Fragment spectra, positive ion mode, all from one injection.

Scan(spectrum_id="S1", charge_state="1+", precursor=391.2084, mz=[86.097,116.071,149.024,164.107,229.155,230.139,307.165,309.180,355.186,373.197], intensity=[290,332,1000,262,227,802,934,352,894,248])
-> Ion C17H31N2O8+, likely [M+H]+ of C17H30N2O8; structure open. Likely class: Carboxylic acids and derivatives. This scan alone may not settle the call. Estimated probability 0.88. tR 1.4 min.
Ranked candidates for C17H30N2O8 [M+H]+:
CC(C)CC(NCC(=O)C(O)C(O)C(O)CO)C(=O)N1CCCC1C(=O)O (in silico) 0.12
none of these 0.88

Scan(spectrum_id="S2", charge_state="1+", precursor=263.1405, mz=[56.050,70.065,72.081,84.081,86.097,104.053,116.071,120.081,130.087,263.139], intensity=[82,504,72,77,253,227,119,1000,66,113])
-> Tentatively Prolylyphenylalanine, O=C(O)C(Cc1ccccc1)NC(=O)C1CCCN1 or a related isomer (C14H18N2O3, [M+H]+). Likely class: Carboxylic acids and derivatives. Estimated probability 0.68. tR 1.4 min.
Ranked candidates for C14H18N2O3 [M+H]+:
Prolylyphenylalanine, O=C(O)C(Cc1ccccc1)NC(=O)C1CCCN1 0.68
none of these 0.32

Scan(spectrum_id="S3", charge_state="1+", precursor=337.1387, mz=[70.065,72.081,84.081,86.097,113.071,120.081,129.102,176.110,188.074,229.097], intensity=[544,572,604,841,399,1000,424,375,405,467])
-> Ion C16H21N2O6+, likely [M+H]+ of C16H20N2O6; structure open. This scan alone may not settle the call. Estimated probability 0.82. tR 1.5 min.

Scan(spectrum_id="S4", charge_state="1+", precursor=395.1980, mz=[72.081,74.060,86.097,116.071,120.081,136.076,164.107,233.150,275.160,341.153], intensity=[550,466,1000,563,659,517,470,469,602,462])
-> By mass alone: 120.081 C8H10N+, 116.071 C5H10NO2+, 86.097 C5H12N+, 74.060 C3H8NO+, 72.081 C4H10N+. Commonly read as 120.081 (phenylalanine immonium), 86.097 (leucine or isoleucine immonium), though other structures fit. tR 1.5 min.

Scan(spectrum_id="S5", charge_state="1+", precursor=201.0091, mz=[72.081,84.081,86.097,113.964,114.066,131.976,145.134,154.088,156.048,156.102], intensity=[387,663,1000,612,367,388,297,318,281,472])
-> Likely inorganic or metal-containing ion. This scan alone may not settle the call. Estimated probability 0.76. tR 1.5 min.

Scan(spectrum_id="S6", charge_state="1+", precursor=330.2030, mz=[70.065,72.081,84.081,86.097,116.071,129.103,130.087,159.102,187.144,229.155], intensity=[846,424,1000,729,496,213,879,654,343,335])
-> Ion C15H28N3O5+, likely [M+H]+ of C15H27N3O5; structure open. Estimated probability 0.86. tR 1.5 min.

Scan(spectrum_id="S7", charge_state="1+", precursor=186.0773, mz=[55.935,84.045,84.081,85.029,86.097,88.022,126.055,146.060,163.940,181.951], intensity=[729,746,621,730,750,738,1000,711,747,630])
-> Best ion formula, uncertain: C8H12NO4+. Some main peaks are unassigned, so the spectrum may be mixed. tR 1.5 min.

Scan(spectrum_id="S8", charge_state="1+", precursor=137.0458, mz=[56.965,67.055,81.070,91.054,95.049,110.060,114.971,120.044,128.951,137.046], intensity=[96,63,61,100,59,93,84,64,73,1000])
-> Best ion formula, uncertain: C5H5N4O+. This scan alone may not settle the call. tR 1.5 min.

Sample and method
Sample origin: Mus musculus
Mass spectrometer: Q-Exactive
Preparation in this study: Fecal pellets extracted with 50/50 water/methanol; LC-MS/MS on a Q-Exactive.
Genotype: LDLR knockout
Material: feces
Treatment: intermittent hypoxia (IHH)
Setting: In chamber
Extract: 50/50 water/methanol
Latitude and longitude as deposited: 32.84 N, 117.26 W
Medium: high-fat diet
Time: collection 1
Cage: 9
Dose: 4 weeks
Title: Mouse Fecal Metabolites
Accession: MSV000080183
